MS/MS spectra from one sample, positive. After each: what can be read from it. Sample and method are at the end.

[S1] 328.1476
m/z 70.0650 = 6 <C4H8N+> / 84.0043 = 5 / 128.0316 = 34 <C3H7NNaO3+> / 146.0834 = 5 <C9H10N2+•> / 195.1107 = 11 <C8H16N2NaO2+ (loss of C4H7NO4)> / 233.0805 = 5 / 241.1159 = 8 <C9H18N2NaO4+ (loss of C3H5NO2)> / 251.0443 = 5 / 310.1362 = 7 <C12H21N3NaO5+ (loss of H2O)> / 328.1477 = 100 <C12H23N3NaO6+ (precursor)>.
Annotation: Best ion formula, uncertain: C12H23N3NaO6+. Another ion of the same compound would help confirm this. Eluted at 1.2 min.

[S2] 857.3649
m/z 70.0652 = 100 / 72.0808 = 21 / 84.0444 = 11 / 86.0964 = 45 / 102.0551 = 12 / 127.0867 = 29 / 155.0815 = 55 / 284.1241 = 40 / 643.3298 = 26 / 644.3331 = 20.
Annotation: By mass alone: 155.0815 C7H11N2O2+, 127.0867 C6H11N2O+, 102.0551 C4H8NO2+, 86.0964 C5H12N+, 84.0444 C4H6NO+, 72.0808 C4H10N+, 70.0652 C4H8N+. No confident formula. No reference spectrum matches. Eluted at 4.0 min.

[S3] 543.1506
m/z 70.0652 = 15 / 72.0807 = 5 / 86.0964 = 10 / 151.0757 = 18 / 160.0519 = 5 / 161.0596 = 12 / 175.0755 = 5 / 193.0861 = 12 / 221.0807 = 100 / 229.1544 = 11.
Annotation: By mass alone: 151.0757 C9H11O2+, 86.0964 C5H12N+, 72.0807 C4H10N+, 70.0652 C4H8N+. No confident formula. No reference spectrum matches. Eluted at 4.3 min.

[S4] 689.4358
m/z 70.0652 = 100 <C4H8N+> / 86.0962 = 26 <C5H12N+> / 110.0713 = 87 <C5H8N3+> / 178.1336 = 20 <C10H16N3+> / 183.1496 = 13 <C10H19N2O+> / 223.1554 = 29 <C11H19N4O+> / 229.1545 = 63 <C11H21N2O3+> / 251.1505 = 20 <C12H19N4O2+> / 439.2878 = 23 <C17H39N6O7+> / 689.4326 = 28 <C34H57N8O7+ (precursor)>.
Annotation: [M+H]+ of C34H56N8O7; a weak lead is CC(C)CC(N)C(=O)NC(Cc1cnc[nH]1)C(=O)NC(CC(C)C)C(=O)N1CCCC1C(=O)NC(CC(C)C)C(=O)N1CCCC1C(=O)O or something close to it. Class: Polypeptides. A better scan would help confirm this. Eluted at 4.6 min.
Possible structures for C34H56N8O7 [M+H]+ (probability): CC(C)CC(N)C(=O)NC(Cc1cnc[nH]1)C(=O)NC(CC(C)C)C(=O)N1CCCC1C(=O)NC(CC(C)C)C(=O)N1CCCC1C(=O)O (0.56); none of these (0.44)

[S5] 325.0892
m/z 56.0497 = 50 <C3H6N+> / 61.0109 = 28 <C2H5S+> / 81.0699 = 12 <C6H9+> / 95.0855 = 10 <C7H11+> / 102.0550 = 9 <C4H8NO2+> / 104.0529 = 69 <C4H10NS+> / 110.0713 = 15 / 133.0318 = 61 <C5H9O2S+ (loss of C6H12N2O3S)> / 150.0584 = 100 <C5H12NO2S+ (loss of C6H9NO3S)> / 289.1796 = 13.
Annotation: Ion C11H21N2O5S2+, likely [M+H]+ of C11H20N2O5S2; structure open. Class: Carboxylic acids and derivatives. Eluted at 4.6 min.
Possible structures for C11H20N2O5S2 [M+H]+ (probability): CSCCC(NC(=O)NC(CCSC)C(=O)O)C(=O)O (0.30); none of these (0.70)

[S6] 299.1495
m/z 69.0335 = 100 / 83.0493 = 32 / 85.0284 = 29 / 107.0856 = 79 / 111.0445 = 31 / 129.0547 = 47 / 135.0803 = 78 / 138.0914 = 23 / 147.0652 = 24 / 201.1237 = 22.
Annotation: By mass alone: 147.0652 C6H11O4+, 138.0914 C8H12NO+, 135.0803 C9H11O+, 129.0547 C6H9O3+, 111.0445 C6H7O2+, 107.0856 C8H11+, 85.0284 C4H5O2+, 83.0493 C5H7O+, 69.0335 C4H5O+. No confident formula. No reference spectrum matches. Eluted at 4.6 min.

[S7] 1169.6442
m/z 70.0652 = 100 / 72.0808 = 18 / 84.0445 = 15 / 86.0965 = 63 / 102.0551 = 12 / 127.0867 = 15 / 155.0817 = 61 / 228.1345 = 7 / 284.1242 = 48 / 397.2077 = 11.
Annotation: By mass alone: 155.0817 C7H11N2O2+, 127.0867 C6H11N2O+, 102.0551 C4H8NO2+, 86.0965 C5H12N+, 84.0445 C4H6NO+, 72.0808 C4H10N+, 70.0652 C4H8N+. No confident formula. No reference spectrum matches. Eluted at 4.8 min.

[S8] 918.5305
m/z 70.0653 = 15 <C4H8N+> / 72.0808 = 100 <C4H10N+> / 84.0444 = 13 <C4H6NO+> / 86.0963 = 28 <C5H12N+> / 101.0709 = 22 <C4H9N2O+> / 102.0550 = 28 <C4H8NO2+> / 120.0811 = 29 <C8H10N+> / 129.0657 = 29 <C5H9N2O2+> / 157.0971 = 16 <C7H13N2O2+> / 171.1494 = 18 <C9H19N2O+>.
Annotation: Best ion formula, uncertain: C44H72N9O12+. Eluted at 5.0 min.

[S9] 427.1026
m/z 97.0285 = 57 <C5H5O2+> / 107.0493 = 52 <C7H7O+> / 125.0234 = 100 <C6H5O3+> / 167.0340 = 95 <C8H7O4+> / 179.0339 = 55 <C9H7O4+> / 229.0855 = 19 <C14H13O3+ (loss of C8H6O6)> / 239.1392 = 21 / 285.0757 = 66 <C16H13O5+ (loss of C6H6O4)> / 291.0498 = 98 <C14H11O7+ (loss of C8H8O2)> / 427.1017 = 74 <C22H19O9+ (precursor)>.
Annotation: Ion C22H19O9+, likely [M+H]+ of C22H18O9; structure open. Eluted at 5.2 min.

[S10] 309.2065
m/z 67.0543 = 20 <C5H7+> / 79.0541 = 19 <C6H7+> / 81.0701 = 25 <C6H9+> / 93.0698 = 20 <C7H9+> / 107.0492 = 19 <C7H7O+> / 119.0857 = 17 <C9H11+ (loss of C9H18O4)> / 123.0805 = 22 <C8H11O+ (loss of C10H18O3)> / 144.0808 = 100 / 273.1845 = 27 <C18H25O2+ (loss of 2 H2O)> / 291.1949 = 39 <C18H27O3+ (loss of H2O)>.
Annotation: Ion formula C18H29O4+; adduct and structure open. Eluted at 5.4 min.

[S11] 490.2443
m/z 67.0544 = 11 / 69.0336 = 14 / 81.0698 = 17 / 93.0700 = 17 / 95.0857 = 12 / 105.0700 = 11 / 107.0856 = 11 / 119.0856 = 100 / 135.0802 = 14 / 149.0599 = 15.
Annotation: Formula candidates: C26H36NO8+ 0.85. The first would be C26H32O8 as [M+NH4]+. Under C26H36NO8+: peaks explained: 149.0599 C9H9O2+, 135.0802 C9H11O+, 119.0856 C9H11+, 107.0856 C8H11+, 105.0700 C8H9+, 95.0857 C7H11+, 93.0700 C7H9+, 81.0698 C6H9+, 69.0336 C4H5O+, 67.0544 C5H7+. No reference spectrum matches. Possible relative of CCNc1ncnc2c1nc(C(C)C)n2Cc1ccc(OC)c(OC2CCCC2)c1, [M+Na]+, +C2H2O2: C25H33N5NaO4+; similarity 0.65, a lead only. Eluted at 5.8 min.

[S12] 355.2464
m/z 55.0545 = 17 <C4H7+> / 67.0544 = 14 <C5H7+> / 81.0699 = 18 <C6H9+> / 95.0856 = 12 <C7H11+> / 97.1012 = 12 <C7H13+> / 105.0700 = 12 <C8H9+> / 133.1011 = 14 <C10H13+> / 319.2269 = 13 / 337.2364 = 16 <C18H34NaO4+ (loss of H2O)> / 355.2438 = 100 <C18H36NaO5+ (precursor)>.
Annotation: Best ion formula, uncertain: C18H36NaO5+. A better scan would help confirm this. Eluted at 5.9 min.

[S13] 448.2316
m/z 69.0336 = 16 <C4H5O+> / 83.0491 = 10 <C5H7O+> / 93.0701 = 17 <C7H9+> / 105.0699 = 14 <C8H9+> / 107.0856 = 24 <C8H11+> / 117.0700 = 39 <C9H9+> / 119.0856 = 100 <C9H11+> / 133.0650 = 18 <C9H9O+> / 135.0805 = 51 <C9H11O+> / 151.0754 = 18 <C9H11O2+>.
Annotation: Best ion formula, uncertain: C24H34NO7+. A better scan would help confirm this. Eluted at 5.9 min.

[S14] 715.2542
m/z 107.0492 = 100 <C7H7O+> / 119.0492 = 52 <C8H7O+> / 123.0440 = 83 <C7H7O2+> / 151.0393 = 41 <C8H7O3+> / 163.0388 = 83 <C9H7O3+> / 213.0909 = 50 <C14H13O2+> / 257.0809 = 41 <C15H13O4+> / 303.0860 = 22 <C16H15O6+> / 409.1287 = 39 <C23H21O7+> / 457.1646 = 85 <C28H25O6+>.
Annotation: Best ion formula, uncertain: C43H39O10+. Eluted at 6.5 min.

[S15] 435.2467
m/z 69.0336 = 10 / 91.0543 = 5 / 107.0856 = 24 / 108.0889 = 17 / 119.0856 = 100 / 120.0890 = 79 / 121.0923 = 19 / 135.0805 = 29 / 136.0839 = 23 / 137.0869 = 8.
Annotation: By mass alone: 135.0805 C9H11O+, 119.0856 C9H11+, 107.0856 C8H11+, 91.0543 C7H7+, 69.0336 C4H5O+. No confident formula. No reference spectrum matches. Eluted at 6.7 min.

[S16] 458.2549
m/z 69.0335 = 5 <C4H5O+> / 83.0491 = 2 / 91.0544 = 3 / 107.0856 = 15 <C8H11+> / 119.0856 = 100 <C9H11+> / 129.0548 = 2 / 135.0805 = 21 <C9H11O+> / 281.1381 = 2 / 415.2103 = 5 <C24H31O6+ (loss of C2H5N)>.
Annotation: Best ion formula, uncertain: C26H36NO6+. Another ion of the same compound would help confirm this. Eluted at 6.7 min.

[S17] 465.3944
m/z 81.0699 = 11 <C6H9+> / 95.0855 = 9 <C7H11+> / 149.0962 = 100 <C10H13O+> / 151.0753 = 16 <C9H11O2+> / 174.1042 = 7 / 175.1118 = 17 <C12H15O+> / 189.1274 = 99 <C13H17O+> / 191.1064 = 8 <C12H15O2+> / 203.1434 = 7 <C14H19O+> / 411.3596 = 18.
Annotation: Ion C29H53O4+, likely [M+H]+ of C29H52O4; structure open. Eluted at 7.3 min.

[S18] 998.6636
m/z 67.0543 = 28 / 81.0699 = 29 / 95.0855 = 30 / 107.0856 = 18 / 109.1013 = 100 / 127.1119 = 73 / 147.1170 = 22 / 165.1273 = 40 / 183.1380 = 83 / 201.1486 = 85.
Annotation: By mass alone: 165.1273 C11H17O+, 147.1170 C11H15+, 127.1119 C8H15O+, 109.1013 C8H13+, 107.0856 C8H11+, 95.0855 C7H11+, 81.0699 C6H9+, 67.0543 C5H7+. No confident formula. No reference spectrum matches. Eluted at 8.4 min.

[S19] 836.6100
m/z 67.0544 = 31 <C5H7+> / 81.0701 = 31 <C6H9+> / 95.0857 = 23 <C7H11+> / 107.0856 = 15 <C8H11+> / 109.1014 = 96 <C8H13+> / 127.1119 = 67 <C8H15O+> / 147.1172 = 22 <C11H15+> / 165.1275 = 34 <C11H17O+> / 183.1381 = 84 <C11H19O2+> / 201.1488 = 100 <C11H21O3+>.
Annotation: Ion C44H86NO13+, likely [M+NH4]+ of C44H82O13; structure open. Eluted at 9.0 min.

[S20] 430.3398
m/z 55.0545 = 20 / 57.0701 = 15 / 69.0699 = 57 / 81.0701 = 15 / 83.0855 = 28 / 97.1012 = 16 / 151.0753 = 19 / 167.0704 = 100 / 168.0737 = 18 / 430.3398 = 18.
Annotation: Ion formula C28H45O3+; adduct and structure open. What was isolated is the M+1 isotope of that ion. Eluted at 9.0 min.

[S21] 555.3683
m/z 81.0699 = 16 <C6H9+> / 93.0701 = 12 <C7H9+> / 95.0853 = 12 <C7H11+> / 97.0747 = 7 / 109.1010 = 9 <C8H13+> / 149.1325 = 8 <C11H17+> / 197.0808 = 100 <C10H13O4+>.
Annotation: Best ion formula, uncertain: C34H51O6+. Eluted at 9.2 min.

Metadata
Organism: Mus musculus
Acquired on: Q Exactive
Study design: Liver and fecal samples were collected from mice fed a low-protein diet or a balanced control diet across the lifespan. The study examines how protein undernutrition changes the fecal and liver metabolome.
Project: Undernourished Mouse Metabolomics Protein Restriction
